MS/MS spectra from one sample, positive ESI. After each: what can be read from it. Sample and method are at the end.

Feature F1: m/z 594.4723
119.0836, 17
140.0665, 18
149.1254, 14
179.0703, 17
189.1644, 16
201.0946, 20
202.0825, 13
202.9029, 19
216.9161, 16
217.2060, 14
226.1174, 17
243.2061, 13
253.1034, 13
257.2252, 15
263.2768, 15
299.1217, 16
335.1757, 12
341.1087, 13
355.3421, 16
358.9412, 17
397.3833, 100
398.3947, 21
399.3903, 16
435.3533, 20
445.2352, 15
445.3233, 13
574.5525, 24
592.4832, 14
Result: Ion formula probably C35H64NO6+. Much of the strong signal is not assigned to this ion. Elutes at 518 s.

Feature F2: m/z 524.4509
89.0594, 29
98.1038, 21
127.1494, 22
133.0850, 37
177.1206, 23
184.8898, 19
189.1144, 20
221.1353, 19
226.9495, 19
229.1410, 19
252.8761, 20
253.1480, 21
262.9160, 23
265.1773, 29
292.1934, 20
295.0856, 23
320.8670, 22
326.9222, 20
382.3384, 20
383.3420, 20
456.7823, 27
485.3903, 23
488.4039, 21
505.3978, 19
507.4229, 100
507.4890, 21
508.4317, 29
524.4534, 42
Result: Ion formula probably C28H62NO7+. This scan alone may not settle the call. Much of the strong signal is not assigned to this ion. Elutes at 495 s.

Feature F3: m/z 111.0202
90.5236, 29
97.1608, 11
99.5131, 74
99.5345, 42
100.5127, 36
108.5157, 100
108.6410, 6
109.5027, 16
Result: Ion formula probably C2H8O3P+. This scan alone may not settle the call. Much of the strong signal is not assigned to this ion. Elutes at 519 s.

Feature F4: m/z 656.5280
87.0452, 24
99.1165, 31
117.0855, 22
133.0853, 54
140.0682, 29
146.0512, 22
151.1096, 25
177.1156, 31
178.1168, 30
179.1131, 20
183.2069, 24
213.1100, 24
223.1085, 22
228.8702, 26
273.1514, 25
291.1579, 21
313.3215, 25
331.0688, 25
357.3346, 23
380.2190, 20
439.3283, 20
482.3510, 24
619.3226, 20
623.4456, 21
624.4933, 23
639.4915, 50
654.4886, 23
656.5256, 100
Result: Ion formula probably C34H74NO10+. This scan alone may not settle the call. Much of the strong signal is not assigned to this ion. Elutes at 492 s.

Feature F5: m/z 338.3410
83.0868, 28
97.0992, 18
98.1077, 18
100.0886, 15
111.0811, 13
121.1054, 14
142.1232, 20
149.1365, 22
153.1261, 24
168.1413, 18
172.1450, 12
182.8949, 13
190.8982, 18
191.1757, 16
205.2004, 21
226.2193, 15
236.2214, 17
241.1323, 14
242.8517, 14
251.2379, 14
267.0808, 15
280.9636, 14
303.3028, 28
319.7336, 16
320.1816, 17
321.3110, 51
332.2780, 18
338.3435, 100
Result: Ion formula probably C22H44NO+. Elutes at 521 s.

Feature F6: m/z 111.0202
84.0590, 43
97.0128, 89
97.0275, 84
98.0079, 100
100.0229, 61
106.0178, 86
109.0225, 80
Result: Ion formula probably C2H8O3P+. This scan alone may not settle the call. Much of the strong signal is not assigned to this ion. Elutes at 501 s.

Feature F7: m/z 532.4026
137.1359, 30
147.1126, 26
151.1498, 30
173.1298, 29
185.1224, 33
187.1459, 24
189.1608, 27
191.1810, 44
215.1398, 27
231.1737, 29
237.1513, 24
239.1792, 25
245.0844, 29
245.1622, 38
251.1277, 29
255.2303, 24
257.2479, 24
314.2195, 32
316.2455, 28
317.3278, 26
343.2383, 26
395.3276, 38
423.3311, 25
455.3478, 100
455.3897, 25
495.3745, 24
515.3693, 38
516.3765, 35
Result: Ion formula probably C32H54NO5+. Elutes at 492 s.

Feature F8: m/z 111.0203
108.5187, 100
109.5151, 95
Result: Ion formula probably C2H8O3P+. This scan alone may not settle the call. Much of the strong signal is not assigned to this ion. Elutes at 484 s.

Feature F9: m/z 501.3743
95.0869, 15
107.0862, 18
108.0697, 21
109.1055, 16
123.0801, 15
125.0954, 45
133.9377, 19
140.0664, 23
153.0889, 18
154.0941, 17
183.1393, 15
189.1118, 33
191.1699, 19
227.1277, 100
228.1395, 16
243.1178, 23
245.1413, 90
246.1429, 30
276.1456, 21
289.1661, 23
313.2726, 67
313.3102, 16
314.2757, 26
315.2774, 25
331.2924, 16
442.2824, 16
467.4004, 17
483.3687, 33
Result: Ion formula probably C28H53O7+. This ion alone may not settle the call. Much of the strong signal is not assigned to this ion. Elutes at 482 s.

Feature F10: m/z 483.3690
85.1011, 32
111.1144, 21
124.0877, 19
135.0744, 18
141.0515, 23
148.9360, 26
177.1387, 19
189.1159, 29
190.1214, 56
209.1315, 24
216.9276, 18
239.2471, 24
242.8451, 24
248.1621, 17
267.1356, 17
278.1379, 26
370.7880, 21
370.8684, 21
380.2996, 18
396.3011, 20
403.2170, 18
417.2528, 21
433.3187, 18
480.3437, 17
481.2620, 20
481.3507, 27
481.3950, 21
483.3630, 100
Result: Ion formula probably C28H51O6+. May be an in-source fragment. Much of the strong signal is not assigned to this ion. Elutes at 484 s.

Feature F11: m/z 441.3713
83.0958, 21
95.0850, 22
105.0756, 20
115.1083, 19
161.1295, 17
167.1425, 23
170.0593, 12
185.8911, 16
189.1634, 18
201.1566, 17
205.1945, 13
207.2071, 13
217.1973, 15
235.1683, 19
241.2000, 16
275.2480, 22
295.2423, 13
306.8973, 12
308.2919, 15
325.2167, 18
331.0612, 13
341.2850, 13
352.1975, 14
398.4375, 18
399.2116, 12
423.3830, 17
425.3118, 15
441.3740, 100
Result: Ion formula probably C30H49O2+. This scan alone may not settle the call. Much of the strong signal is not assigned to this ion. Elutes at 504 s.

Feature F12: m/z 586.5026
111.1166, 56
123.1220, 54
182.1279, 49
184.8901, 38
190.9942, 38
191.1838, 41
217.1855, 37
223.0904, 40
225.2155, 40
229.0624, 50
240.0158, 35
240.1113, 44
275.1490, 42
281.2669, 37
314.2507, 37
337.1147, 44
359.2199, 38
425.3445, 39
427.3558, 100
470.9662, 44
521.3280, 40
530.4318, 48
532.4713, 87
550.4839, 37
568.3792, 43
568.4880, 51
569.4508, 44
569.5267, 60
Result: Ion formula probably C34H68NO6+. This scan alone may not settle the call. Much of the strong signal is not assigned to this ion. Elutes at 487 s.

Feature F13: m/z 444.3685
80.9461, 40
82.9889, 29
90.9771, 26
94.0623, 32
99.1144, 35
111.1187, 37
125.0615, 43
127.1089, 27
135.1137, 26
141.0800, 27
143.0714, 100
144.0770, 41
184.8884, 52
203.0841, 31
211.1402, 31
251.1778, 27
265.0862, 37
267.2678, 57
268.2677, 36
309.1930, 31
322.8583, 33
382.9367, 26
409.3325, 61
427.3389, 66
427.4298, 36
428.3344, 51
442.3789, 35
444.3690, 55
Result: Ion formula probably C25H50NO5+. This scan alone may not settle the call. Much of the strong signal is not assigned to this ion. Elutes at 512 s.

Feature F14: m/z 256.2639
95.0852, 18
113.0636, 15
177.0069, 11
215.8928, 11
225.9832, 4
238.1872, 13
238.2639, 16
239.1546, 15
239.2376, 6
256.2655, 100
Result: Ion formula probably C16H34NO+. Elutes at 490 s.

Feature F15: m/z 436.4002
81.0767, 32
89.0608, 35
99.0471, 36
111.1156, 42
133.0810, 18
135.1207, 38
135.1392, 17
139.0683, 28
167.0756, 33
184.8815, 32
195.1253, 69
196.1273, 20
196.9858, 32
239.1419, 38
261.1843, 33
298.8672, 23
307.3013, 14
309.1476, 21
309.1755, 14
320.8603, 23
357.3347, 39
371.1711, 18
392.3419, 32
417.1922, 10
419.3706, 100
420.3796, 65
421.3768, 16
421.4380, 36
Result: Tentatively 2-[2-[2-(2-hexadecoxyethoxy)ethoxy]ethoxy]ethanol, CCCCCCCCCCCCCCCCOCCOCCOCCOCCO or a related isomer (C24H50O5, [M+NH4]+). Elutes at 499 s.

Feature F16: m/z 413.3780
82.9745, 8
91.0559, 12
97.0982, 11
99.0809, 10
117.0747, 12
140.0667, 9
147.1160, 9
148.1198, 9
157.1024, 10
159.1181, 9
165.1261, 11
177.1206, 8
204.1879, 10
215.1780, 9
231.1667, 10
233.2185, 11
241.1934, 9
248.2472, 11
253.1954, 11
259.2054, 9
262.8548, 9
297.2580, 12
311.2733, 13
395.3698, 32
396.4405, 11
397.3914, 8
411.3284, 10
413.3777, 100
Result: Ion formula probably C29H49O+. Elutes at 491 s.

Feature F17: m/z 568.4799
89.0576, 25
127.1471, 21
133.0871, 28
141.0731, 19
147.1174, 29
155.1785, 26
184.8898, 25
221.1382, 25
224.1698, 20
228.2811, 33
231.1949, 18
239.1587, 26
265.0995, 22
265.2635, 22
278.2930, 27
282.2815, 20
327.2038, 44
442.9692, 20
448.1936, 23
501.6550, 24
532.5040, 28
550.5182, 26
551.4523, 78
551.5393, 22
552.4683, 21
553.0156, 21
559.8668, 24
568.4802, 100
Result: Ion formula C30H66NO8+; adduct and structure open. This scan alone may not settle the call. Much of the strong signal is not assigned to this ion. Elutes at 494 s.

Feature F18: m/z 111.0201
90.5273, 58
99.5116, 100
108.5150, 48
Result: Ion formula probably C2H8O3P+. This scan alone may not settle the call. Much of the strong signal is not assigned to this ion. Elutes at 486 s.

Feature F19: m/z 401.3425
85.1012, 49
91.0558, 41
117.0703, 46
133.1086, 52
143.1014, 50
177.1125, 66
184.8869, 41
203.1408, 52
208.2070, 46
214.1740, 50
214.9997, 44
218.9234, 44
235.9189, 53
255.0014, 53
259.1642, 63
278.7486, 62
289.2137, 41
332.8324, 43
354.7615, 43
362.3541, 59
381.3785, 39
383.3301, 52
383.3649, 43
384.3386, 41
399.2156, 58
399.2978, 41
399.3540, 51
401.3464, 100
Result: Neutral losses: H2O to 383.3301. Small ions: 117.0703 C9H9+, 85.1012 C6H13+. No formula scored well. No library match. Elutes at 507 s.

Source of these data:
Species: Homo sapiens
Instrument: maXis
Sample metadata: treatment: no beauty products; material: skin swab, Foot; method: C18 positive ESI, maXis Q-TOF; clinical group: healthy; time: week 1.5
Project: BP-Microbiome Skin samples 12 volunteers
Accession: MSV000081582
